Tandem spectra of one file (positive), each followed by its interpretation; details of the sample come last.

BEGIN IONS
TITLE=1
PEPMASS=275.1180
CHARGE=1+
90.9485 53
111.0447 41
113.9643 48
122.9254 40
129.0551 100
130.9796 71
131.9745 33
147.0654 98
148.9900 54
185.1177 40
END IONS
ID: Likely iron adduct ion: FeC11H25NO3+. Estimated probability 0.91. RT = 53.8 min CE 30.

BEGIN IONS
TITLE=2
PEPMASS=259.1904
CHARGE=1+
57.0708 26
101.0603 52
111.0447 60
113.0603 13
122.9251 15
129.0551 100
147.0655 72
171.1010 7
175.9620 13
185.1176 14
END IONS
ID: Ion C14H27O4+, likely [M+H]+ of C14H26O4; structure open. Likely class: Fatty Acyls. Estimated probability 0.97. RT = 53.8 min CE 30.
Assigned peaks: 57.0708 = C4H9+ | 101.0603 = C5H9O2+ | 111.0447 = C6H7O2+ | 113.0603 = C6H9O2+ | 129.0551 = C6H9O3+ | 147.0655 = C6H11O4+ | 185.1176 = C10H17O3+ loss of C4H10O
Structure candidates for C14H26O4 [M+H]+, most likely first: dibutyladipate, CCCCOC(=O)CCCCC(=O)OCCCC, p=0.30 | Diisobutyl adipate, CC(C)COC(=O)CCCCC(=O)OCC(C)C, p=0.19 | not listed, p=0.51

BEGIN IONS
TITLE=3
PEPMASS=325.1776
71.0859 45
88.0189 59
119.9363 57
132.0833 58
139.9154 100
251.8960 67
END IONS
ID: Ion formula C16H30KO4+; adduct and structure open. This ion alone may not settle the call. Some main peaks are unassigned, so the spectrum may be mixed. RT = 53.8 min CE 30.

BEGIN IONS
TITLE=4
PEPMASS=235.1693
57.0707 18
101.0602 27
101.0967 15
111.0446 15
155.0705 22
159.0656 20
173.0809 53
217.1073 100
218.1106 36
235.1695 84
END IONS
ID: Best ion formula, uncertain: C15H23O2+. The call may need more than this one scan. Some main peaks are unassigned, so the spectrum may be mixed. RT = 53.8 min CE 30.

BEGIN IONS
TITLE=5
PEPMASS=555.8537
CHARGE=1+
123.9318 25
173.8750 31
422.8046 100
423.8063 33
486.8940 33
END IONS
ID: Reads as inorganic or metal-containing ion. Estimated probability 0.65. RT = 53.9 min CE 30.

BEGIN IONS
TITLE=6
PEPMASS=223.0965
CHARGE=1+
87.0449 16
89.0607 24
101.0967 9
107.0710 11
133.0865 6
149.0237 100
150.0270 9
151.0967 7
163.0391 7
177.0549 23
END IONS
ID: [M+H]+ of C12H14O4, probably Diethyl phthalate, CCOC(=O)c1ccccc1C(=O)OCC. Estimated probability 0.85. RT = 53.9 min CE 30.
Assigned peaks: 87.0449 = C4H7O2+ | 89.0607 = C4H9O2+ | 107.0710 = C4H11O3+ | 149.0237 = C8H5O3+ loss of C4H10O | 163.0391 = C9H7O3+ loss of C3H8O | 177.0549 = C10H9O3+ loss of C2H6O
Structure candidates for C12H14O4 [M+H]+, most likely first: Diethyl phthalate, CCOC(=O)c1ccccc1C(=O)OCC, p=0.85 | not listed, p=0.15

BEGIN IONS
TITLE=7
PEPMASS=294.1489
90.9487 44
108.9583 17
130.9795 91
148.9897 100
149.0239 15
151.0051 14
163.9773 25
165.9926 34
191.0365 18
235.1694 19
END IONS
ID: Likely iron adduct ion: FeC12H30O4+. Estimated probability 0.83. RT = 53.9 min CE 30.

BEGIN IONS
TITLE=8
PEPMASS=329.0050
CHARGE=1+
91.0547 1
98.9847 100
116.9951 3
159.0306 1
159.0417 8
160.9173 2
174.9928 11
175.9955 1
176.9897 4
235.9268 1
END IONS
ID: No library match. Candidate ion formulas, none certain: C6H11N4O8P2+ (73% of fragment height); C7H11ClN4O7P+ (78% of fragment height). RT = 53.9 min CE 30.

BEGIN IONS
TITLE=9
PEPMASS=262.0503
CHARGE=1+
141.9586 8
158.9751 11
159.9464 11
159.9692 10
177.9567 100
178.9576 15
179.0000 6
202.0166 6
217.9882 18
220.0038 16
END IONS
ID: Likely iron adduct ion: FeC9H18O5+. Estimated probability 0.86. RT = 54.0 min CE 30.

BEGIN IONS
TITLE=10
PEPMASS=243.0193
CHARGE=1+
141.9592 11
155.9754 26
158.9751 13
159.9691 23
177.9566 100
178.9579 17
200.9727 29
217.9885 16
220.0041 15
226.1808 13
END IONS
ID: Reads as inorganic or metal-containing ion. Estimated probability 0.80. RT = 54.0 min CE 30.

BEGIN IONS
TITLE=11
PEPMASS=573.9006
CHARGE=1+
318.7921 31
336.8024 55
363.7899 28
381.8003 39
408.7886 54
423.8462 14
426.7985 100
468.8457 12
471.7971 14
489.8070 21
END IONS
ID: Reads as inorganic or metal-containing ion. Estimated probability 0.80. RT = 54.0 min CE 30.

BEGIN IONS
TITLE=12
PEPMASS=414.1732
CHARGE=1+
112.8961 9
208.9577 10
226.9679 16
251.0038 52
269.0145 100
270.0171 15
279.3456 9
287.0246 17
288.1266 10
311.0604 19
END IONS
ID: Likely iron adduct ion: FeC16H38O6S+. A better scan would help confirm this. Estimated probability 0.76. RT = 54.0 min CE 30.

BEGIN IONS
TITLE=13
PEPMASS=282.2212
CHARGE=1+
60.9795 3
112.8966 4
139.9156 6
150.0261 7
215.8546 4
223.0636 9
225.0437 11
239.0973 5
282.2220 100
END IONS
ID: Reads as siloxane background ion. A better scan would help confirm this. Estimated probability 0.93. RT = 54.0 min CE 30.

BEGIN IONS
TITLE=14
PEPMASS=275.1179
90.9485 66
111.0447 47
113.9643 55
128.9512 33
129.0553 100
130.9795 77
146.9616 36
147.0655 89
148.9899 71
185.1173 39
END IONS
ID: Likely iron adduct ion: FeC11H25NO3+. Estimated probability 0.91. RT = 54.1 min CE 30.

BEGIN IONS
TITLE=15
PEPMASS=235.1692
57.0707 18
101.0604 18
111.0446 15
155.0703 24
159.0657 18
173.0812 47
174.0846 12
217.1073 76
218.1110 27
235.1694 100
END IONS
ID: Best ion formula, uncertain: C15H23O2+. The call may need more than this one scan. Some main peaks are unassigned, so the spectrum may be mixed. RT = 54.1 min CE 30.

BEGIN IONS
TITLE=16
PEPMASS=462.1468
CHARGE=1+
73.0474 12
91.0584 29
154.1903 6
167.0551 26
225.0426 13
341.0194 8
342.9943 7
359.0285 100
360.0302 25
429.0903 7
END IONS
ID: Reads as siloxane background ion. Estimated probability 0.95. RT = 54.2 min CE 30.

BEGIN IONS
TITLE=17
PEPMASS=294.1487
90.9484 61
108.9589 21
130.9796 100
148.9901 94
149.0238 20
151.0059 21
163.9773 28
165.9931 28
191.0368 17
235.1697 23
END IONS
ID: Likely iron adduct ion: FeC12H30O4+. Estimated probability 0.83. RT = 54.2 min CE 30.

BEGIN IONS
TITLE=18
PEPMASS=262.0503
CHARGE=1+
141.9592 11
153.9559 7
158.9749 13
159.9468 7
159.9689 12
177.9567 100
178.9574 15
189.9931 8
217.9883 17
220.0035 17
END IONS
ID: Likely iron adduct ion: FeC9H18O5+. Estimated probability 0.86. RT = 54.3 min CE 30.

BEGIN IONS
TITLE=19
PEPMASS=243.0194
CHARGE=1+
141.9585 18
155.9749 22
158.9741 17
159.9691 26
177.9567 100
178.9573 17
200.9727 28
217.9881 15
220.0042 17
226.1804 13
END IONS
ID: Reads as inorganic or metal-containing ion. Estimated probability 0.80. RT = 54.3 min CE 30.

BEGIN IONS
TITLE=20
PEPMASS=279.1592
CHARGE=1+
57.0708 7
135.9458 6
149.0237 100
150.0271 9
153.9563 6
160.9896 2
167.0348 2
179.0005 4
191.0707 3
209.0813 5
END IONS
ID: Best ion formula, uncertain: C16H23O4+. The call may need more than this one scan. Estimated probability 0.80. RT = 54.3 min CE 30.
Assigned peaks: 57.0708 = C4H9+ | 149.0237 = C8H5O3+ | 209.0813 = C11H13O4+ loss of C5H10
Structure candidates for C16H22O4 [M+H]+, most likely first: Dibutyl phthalate, CCCCOC(=O)c1ccccc1C(=O)OCCCC, p=0.30 | Diisobutyl phthalate, CC(C)COC(=O)c1ccccc1C(=O)OCC(C)C, p=0.07 | not listed, p=0.63

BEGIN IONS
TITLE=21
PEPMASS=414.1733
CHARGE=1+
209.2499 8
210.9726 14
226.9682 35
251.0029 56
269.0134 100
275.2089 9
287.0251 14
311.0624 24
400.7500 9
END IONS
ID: Likely iron adduct ion: FeC16H38O6S+. A better scan would help confirm this. Estimated probability 0.76. RT = 54.3 min CE 30.

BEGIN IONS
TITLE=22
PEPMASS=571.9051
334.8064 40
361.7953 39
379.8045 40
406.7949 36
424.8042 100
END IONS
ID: Reads as inorganic or metal-containing ion. Estimated probability 0.80. RT = 54.3 min CE 30.

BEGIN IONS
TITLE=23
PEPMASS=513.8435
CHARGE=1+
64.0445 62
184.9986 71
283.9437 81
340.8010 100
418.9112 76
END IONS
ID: Reads as inorganic or metal-containing ion. Estimated probability 0.65. RT = 54.3 min CE 30.

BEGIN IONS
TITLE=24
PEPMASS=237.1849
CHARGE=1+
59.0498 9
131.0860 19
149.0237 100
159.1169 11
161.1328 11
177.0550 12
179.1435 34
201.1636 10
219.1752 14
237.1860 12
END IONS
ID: Ion C15H25O2+, likely [M+H]+ of C15H24O2; structure open. Some main peaks are unassigned, so the spectrum may be mixed. RT = 54.3 min CE 30.

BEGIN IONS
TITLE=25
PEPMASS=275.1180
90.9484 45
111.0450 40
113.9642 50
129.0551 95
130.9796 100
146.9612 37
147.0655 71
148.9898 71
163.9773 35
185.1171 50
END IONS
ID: Likely iron adduct ion: FeC11H25NO3+. Estimated probability 0.91. RT = 54.4 min CE 30.

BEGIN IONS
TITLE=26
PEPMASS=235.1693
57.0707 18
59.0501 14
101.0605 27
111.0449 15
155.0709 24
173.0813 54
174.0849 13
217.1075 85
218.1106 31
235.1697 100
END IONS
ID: Best ion formula, uncertain: C15H23O2+. The call may need more than this one scan. Some main peaks are unassigned, so the spectrum may be mixed. The spectrum may be mixed. RT = 54.4 min CE 30.

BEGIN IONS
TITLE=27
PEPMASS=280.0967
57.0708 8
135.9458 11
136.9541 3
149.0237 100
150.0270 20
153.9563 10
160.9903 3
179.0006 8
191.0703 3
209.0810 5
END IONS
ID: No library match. Candidate ion formulas, none certain: C17H14NO3+ (27% of fragment height). The spectrum may be mixed. RT = 54.5 min CE 30.

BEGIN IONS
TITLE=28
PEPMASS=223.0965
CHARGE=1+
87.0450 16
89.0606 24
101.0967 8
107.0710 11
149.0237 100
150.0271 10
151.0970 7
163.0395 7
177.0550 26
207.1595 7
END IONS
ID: [M+H]+ of C12H14O4, probably Diethyl phthalate, CCOC(=O)c1ccccc1C(=O)OCC. Likely class: Benzene and substituted derivatives. Estimated probability 0.85. RT = 54.5 min CE 30.
Assigned peaks: 87.0450 = C4H7O2+ | 89.0606 = C4H9O2+ | 107.0710 = C4H11O3+ | 149.0237 = C8H5O3+ loss of C4H10O | 163.0395 = C9H7O3+ loss of C3H8O | 177.0550 = C10H9O3+ loss of C2H6O
Structure candidates for C12H14O4 [M+H]+, most likely first: Diethyl phthalate, CCOC(=O)c1ccccc1C(=O)OCC, p=0.85 | not listed, p=0.15

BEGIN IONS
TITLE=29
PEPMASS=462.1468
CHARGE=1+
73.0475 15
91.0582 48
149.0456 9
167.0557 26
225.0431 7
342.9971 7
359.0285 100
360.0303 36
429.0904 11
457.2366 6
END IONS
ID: Reads as siloxane background ion. Estimated probability 0.95. RT = 54.5 min CE 30.

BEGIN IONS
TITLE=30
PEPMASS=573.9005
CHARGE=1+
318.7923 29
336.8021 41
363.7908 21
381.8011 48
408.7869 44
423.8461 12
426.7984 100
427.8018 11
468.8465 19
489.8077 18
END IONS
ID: Reads as inorganic or metal-containing ion. Estimated probability 0.80. RT = 54.6 min CE 30.

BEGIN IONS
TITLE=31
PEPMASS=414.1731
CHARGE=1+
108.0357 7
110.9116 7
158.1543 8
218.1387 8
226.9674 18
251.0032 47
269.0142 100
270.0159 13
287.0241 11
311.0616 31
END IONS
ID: Likely iron adduct ion: FeC16H38O6S+. A better scan would help confirm this. Estimated probability 0.76. RT = 54.6 min CE 30.

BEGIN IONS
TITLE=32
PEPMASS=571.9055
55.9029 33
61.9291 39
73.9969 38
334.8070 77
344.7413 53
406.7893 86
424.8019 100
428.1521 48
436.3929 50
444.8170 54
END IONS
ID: Reads as inorganic or metal-containing ion. Estimated probability 0.65. RT = 54.6 min CE 30.

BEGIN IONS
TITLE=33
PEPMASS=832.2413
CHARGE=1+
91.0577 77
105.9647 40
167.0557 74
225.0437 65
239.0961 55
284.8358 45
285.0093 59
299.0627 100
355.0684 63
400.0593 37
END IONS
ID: Reads as siloxane background ion. Estimated probability 0.95. RT = 54.6 min CE 30.

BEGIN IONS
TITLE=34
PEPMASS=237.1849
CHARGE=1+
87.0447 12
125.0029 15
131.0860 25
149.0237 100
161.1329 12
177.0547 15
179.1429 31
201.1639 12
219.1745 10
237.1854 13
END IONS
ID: Ion C15H25O2+, likely [M+H]+ of C15H24O2; structure open. Some main peaks are unassigned, so the spectrum may be mixed. The spectrum may be mixed. RT = 54.6 min CE 30.

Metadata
Organism listed for the study: Reticulitermes speratus
MS platform: Q Exactive
Sample: tissue: Queen food; organism: Reticulitermes speratus; isolate: QF_MT548
Accession: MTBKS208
